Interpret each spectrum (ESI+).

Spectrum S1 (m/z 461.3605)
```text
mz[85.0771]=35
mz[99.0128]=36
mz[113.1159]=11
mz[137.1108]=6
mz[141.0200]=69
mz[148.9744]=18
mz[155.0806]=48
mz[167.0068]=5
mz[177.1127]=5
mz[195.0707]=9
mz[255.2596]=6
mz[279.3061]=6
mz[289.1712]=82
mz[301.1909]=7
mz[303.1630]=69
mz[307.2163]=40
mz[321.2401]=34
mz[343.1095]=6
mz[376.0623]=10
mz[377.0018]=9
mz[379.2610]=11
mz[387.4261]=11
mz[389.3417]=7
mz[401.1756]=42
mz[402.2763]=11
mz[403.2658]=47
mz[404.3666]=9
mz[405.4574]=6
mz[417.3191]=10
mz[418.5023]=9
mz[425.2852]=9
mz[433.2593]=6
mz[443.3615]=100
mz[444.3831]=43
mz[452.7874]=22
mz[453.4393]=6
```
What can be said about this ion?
Best ion formula, uncertain: C29H49O4+. A better scan would help confirm this. Some main peaks are unassigned, so the spectrum may be mixed. Retention 5181 s.

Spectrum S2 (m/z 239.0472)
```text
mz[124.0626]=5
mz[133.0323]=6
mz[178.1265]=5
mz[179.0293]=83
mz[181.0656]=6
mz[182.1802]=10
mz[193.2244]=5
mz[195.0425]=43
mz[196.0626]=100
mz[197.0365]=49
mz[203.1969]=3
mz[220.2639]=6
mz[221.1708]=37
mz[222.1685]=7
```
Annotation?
Likely inorganic or metal-containing ion. A better scan would help confirm this. Retention 5182 s.

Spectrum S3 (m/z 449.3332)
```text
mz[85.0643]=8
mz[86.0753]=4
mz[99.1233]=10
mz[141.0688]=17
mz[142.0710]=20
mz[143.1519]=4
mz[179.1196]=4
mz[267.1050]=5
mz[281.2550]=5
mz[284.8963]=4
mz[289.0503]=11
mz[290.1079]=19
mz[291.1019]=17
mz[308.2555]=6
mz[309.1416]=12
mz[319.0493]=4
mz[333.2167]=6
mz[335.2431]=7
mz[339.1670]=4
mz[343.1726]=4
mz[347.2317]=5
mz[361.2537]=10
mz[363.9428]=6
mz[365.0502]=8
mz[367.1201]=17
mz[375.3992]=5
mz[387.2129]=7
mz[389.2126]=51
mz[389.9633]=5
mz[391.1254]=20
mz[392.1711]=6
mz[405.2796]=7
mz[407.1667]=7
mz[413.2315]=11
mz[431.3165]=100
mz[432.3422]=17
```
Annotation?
Best ion formula, uncertain: C26H45N2O4+. A better scan would help confirm this. Retention 5187 s.

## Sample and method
Sample origin: Homo sapiens
Instrument: LTQ Orbitrap Velos
Sample metadata: material: Calu-3 2B4 cells; treatment: icMERS-CoV infection; time: 7 hours; method: lipidomics, positive mode
Study: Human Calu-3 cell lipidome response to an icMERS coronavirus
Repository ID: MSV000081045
